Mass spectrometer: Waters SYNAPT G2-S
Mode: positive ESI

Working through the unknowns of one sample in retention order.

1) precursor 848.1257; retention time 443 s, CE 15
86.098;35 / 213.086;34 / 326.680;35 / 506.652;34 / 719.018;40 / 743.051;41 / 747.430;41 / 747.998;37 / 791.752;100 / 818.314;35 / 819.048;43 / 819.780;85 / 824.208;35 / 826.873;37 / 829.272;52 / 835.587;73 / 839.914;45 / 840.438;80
No confident match or formula. The spectrum may be mixed.

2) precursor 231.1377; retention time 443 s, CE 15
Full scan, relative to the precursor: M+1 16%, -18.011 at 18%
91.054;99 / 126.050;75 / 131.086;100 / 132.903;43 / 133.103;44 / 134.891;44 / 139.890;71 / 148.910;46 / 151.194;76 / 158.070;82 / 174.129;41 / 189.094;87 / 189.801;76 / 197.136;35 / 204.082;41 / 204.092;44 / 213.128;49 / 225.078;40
Tentative composition C15H19O2+. Some main peaks are unassigned, so the spectrum may be mixed.

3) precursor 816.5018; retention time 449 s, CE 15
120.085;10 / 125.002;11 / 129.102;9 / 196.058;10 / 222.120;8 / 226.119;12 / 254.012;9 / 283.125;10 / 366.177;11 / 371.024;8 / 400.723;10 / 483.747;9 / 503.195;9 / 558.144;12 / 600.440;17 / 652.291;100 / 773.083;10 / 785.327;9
Unassigned. The spectrum may be mixed.

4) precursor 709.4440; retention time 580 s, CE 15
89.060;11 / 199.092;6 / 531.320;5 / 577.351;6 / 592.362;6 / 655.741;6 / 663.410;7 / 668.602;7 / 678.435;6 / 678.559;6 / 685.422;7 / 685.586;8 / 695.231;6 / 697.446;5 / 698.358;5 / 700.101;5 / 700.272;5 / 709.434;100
Reads as multiply charged ion. This ion alone may not settle the call. (p = 0.90) The spectrum may be mixed.

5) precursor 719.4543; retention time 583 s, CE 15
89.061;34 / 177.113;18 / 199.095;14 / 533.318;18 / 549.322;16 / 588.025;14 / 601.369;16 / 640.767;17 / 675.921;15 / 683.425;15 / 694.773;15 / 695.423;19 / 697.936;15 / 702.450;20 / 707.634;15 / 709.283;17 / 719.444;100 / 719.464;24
Reads as multiply charged ion. This ion alone may not settle the call. (p = 0.90) The spectrum may be mixed.

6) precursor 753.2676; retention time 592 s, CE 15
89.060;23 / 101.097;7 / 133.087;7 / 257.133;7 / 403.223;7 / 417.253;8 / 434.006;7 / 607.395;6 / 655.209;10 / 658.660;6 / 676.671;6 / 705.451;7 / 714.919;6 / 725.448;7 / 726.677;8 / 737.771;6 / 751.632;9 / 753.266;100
Not annotated. The spectrum may be mixed.

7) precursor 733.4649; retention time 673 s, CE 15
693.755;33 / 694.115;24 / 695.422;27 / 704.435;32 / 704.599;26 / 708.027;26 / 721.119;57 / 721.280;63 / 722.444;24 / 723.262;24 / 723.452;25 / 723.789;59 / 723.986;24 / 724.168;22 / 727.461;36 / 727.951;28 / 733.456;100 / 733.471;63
Not annotated. The spectrum may be mixed.
